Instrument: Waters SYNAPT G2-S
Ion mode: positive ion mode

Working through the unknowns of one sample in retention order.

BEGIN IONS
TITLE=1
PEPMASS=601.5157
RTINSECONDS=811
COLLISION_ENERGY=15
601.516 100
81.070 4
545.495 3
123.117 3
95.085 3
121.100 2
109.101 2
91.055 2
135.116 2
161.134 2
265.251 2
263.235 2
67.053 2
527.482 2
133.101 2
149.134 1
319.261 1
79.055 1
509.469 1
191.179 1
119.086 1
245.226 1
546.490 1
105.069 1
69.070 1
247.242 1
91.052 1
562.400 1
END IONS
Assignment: Tentative formulas, best first: C39H69O4+ (91% of fragment height); C34H69N2O6+ (91% of fragment height). The first would be C39H68O4 as [M+H]+. If C39H69O4+: assigned ions: 545.495 C36H65O3+, 527.482 C36H63O2+, 509.469 C36H61O+, 319.261 C21H35O2+, 265.251 C18H33O+, 263.235 C18H31O+, 247.242 C18H31+, 245.226 C18H29+, 191.179 C14H23+, 135.116 C10H15+, 133.101 C10H13+, 123.117 C9H15+, 121.100 C9H13+, 119.086 C9H11+, 109.101 C8H13+, 105.069 C8H9+, 95.085 C7H11+, 91.055 C7H7+, 91.052 C7H7+, 81.070 C6H9+, 79.055 C6H7+, 69.070 C5H9+, 67.053 C5H7+.

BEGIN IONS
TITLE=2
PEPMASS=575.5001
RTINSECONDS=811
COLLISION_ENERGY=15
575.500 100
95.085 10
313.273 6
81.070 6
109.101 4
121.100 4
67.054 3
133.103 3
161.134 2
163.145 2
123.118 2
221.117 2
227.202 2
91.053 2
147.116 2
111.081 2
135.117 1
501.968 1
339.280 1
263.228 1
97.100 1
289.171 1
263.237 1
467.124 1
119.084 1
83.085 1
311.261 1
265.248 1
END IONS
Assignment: Best ion formula, uncertain: C37H67O4+. The call may need more than this one scan.
Peak formulas, by exact mass: 67.054 = C5H7+; 81.070 = C6H9+; 83.085 = C6H11+; 91.053 = C7H7+; 95.085 = C7H11+; 97.100 = C7H13+; 109.101 = C8H13+; 111.081 = C7H11O+; 119.084 = C9H11+; 121.100 = C9H13+; 123.118 = C9H15+; 133.103 = C10H13+; 135.117 = C10H15+; 147.116 = C11H15+; 161.134 = C12H17+; 221.117 = C13H17O3+; 227.202 = C14H27O2+; 263.237 = C18H31O+; 313.273 = C19H37O3+; 575.500 = C37H67O4+ precursor

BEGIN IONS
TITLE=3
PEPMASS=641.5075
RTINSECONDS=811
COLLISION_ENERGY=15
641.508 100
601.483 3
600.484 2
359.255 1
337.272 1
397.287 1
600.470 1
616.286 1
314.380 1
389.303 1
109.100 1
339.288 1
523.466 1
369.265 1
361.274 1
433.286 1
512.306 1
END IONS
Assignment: No confident match or formula.

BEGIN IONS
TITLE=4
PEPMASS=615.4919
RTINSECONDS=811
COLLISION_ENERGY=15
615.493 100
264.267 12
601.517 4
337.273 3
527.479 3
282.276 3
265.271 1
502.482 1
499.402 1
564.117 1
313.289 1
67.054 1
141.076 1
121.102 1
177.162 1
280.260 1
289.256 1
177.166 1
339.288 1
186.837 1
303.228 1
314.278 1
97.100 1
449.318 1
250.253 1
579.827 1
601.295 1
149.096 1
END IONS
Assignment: No confident match or formula.

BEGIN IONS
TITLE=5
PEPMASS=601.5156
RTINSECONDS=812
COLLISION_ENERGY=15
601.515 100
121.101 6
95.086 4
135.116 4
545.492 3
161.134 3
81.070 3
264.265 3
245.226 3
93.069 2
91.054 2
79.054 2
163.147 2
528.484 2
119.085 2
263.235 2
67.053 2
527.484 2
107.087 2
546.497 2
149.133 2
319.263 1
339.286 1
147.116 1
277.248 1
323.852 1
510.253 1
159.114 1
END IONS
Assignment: Tentative formulas, best first: C34H69N2O6+ (95% of fragment height).

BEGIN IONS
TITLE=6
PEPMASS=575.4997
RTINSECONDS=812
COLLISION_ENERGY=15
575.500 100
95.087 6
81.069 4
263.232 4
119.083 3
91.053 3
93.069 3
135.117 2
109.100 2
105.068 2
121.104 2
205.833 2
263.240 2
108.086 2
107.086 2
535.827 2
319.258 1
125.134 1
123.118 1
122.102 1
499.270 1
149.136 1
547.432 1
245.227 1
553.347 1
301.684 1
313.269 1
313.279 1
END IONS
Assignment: Tentative formulas, best first: C32H67N2O6+ (66% of fragment height).

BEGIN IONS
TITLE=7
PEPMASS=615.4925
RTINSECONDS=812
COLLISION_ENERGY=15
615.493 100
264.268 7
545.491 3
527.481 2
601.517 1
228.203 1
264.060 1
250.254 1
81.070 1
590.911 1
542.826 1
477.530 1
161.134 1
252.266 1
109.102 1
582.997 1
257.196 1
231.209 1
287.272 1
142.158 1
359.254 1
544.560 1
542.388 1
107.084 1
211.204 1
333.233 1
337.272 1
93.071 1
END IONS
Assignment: Tentative formulas, best first: C34H67N2O7+ (72% of fragment height).

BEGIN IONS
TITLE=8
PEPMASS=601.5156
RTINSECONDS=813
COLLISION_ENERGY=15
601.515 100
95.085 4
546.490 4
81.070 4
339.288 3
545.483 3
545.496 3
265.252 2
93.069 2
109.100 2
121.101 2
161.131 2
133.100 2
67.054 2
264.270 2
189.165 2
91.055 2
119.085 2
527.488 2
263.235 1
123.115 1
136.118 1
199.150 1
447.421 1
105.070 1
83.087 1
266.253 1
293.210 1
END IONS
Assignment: Tentative formulas, best first: C34H69N2O6+ (96% of fragment height).

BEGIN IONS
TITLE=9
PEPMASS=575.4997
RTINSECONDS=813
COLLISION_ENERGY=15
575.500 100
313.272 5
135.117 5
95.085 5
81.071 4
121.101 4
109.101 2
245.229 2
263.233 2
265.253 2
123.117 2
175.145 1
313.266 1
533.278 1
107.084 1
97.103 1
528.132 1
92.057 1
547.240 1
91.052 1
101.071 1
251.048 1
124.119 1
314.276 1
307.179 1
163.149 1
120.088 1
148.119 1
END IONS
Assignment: Tentative formulas, best first: C32H67N2O6+ (84% of fragment height).

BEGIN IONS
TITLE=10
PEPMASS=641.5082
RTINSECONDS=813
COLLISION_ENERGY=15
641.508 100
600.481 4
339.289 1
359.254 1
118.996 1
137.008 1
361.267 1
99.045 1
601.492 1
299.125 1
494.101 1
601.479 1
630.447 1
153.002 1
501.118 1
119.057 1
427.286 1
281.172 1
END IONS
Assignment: Not annotated.

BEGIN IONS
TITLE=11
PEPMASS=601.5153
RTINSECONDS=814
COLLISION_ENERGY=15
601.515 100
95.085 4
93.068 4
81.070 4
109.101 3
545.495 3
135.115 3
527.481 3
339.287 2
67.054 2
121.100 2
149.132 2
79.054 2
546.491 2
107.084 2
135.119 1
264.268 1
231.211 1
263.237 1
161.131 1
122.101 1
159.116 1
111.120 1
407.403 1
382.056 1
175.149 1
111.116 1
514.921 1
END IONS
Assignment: Best ion formula, uncertain: C39H69O4+.
Peak formulas, by exact mass: 67.054 = C5H7+; 79.054 = C6H7+; 81.070 = C6H9+; 93.068 = C7H9+; 95.085 = C7H11+; 107.084 = C8H11+; 109.101 = C8H13+; 111.116 = C8H15+; 121.100 = C9H13+; 135.115 = C10H15+; 149.132 = C11H17+; 159.116 = C12H15+; 161.131 = C12H17+; 175.149 = C13H19+; 231.211 = C17H27+; 263.237 = C18H31O+; 339.287 = C21H39O3+; 527.481 = C36H63O2+ loss of C3H6O2; 545.495 = C36H65O3+ loss of C3H4O; 601.515 = C39H69O4+ precursor

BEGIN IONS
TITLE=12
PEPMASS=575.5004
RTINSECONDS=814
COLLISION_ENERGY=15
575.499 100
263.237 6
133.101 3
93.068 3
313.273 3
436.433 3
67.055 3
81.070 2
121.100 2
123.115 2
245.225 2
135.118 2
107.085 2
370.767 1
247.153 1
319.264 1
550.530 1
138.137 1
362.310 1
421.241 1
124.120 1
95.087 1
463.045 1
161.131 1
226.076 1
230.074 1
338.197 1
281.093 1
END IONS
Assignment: Tentative formulas, best first: C32H67N2O6+ (77% of fragment height).

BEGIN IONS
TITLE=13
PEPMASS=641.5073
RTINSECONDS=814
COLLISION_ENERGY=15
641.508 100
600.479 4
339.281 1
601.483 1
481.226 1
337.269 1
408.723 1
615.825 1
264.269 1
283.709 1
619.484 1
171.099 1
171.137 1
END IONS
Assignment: Unassigned.

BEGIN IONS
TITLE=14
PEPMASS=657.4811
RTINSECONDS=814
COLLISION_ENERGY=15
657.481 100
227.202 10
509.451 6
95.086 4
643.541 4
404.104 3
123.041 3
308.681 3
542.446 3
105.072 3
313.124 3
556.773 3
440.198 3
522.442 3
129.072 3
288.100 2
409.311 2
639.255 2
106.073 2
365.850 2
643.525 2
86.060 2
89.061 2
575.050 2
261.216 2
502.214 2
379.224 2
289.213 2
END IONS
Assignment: Unknown.

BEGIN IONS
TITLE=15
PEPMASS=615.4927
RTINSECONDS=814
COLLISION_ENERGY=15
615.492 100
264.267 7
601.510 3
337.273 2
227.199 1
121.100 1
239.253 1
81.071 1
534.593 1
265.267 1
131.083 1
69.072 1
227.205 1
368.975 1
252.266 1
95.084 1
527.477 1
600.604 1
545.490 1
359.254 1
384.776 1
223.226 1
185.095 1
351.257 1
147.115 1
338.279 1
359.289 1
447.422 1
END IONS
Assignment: Unassigned.

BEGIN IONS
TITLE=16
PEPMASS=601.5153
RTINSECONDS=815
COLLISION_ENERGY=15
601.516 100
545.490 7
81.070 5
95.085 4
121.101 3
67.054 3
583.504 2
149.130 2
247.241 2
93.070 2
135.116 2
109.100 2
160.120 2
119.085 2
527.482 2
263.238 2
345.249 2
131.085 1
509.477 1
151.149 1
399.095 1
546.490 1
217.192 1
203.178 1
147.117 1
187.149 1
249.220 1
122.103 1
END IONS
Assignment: Tentative formulas, best first: C34H69N2O6+ (91% of fragment height); C37H70NaO4+ (88% of fragment height). The first would be C34H68N2O6 as [M+H]+. If C34H69N2O6+: fragments: 583.504 C34H67N2O5+, 545.490 C31H65N2O5+, 527.482 C31H63N2O4+, 263.238 C18H31O+, 249.220 C17H29O+, 247.241 C18H31+, 203.178 C15H23+, 187.149 C14H19+, 151.149 C11H19+, 147.117 C11H15+, 135.116 C10H15+, 131.085 C10H11+, 121.101 C9H13+, 119.085 C9H11+, 109.100 C8H13+, 95.085 C7H11+, 93.070 C7H9+, 81.070 C6H9+, 67.054 C5H7+. Losses from the precursor: H2O to 583.504.

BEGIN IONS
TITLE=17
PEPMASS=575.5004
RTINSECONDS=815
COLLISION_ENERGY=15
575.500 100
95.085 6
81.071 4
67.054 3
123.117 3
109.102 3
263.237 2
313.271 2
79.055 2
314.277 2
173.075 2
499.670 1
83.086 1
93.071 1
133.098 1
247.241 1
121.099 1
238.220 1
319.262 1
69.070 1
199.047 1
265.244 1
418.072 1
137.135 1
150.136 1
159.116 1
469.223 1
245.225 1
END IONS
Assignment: Best ion formula, uncertain: C37H67O4+. The call may need more than this one scan.
Peak formulas, by exact mass: 67.054 = C5H7+; 69.070 = C5H9+; 79.055 = C6H7+; 81.071 = C6H9+; 83.086 = C6H11+; 93.071 = C7H9+; 95.085 = C7H11+; 109.102 = C8H13+; 121.099 = C9H13+; 123.117 = C9H15+; 159.116 = C12H15+; 245.225 = C18H29+; 247.241 = C18H31+; 263.237 = C18H31O+; 313.271 = C19H37O3+; 319.262 = C21H35O2+; 575.500 = C37H67O4+ precursor

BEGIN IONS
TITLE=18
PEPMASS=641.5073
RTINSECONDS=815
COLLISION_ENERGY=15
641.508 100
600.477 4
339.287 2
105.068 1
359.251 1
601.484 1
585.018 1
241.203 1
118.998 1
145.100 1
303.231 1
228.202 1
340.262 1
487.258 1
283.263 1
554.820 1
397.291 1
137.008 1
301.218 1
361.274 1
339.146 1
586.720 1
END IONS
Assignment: Unknown.

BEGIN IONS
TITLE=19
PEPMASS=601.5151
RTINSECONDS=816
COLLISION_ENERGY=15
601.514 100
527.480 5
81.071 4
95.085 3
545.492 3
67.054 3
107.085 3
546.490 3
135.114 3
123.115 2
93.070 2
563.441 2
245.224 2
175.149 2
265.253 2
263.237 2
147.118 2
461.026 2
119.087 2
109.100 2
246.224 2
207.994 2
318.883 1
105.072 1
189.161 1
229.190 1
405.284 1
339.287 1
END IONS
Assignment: Not annotated.
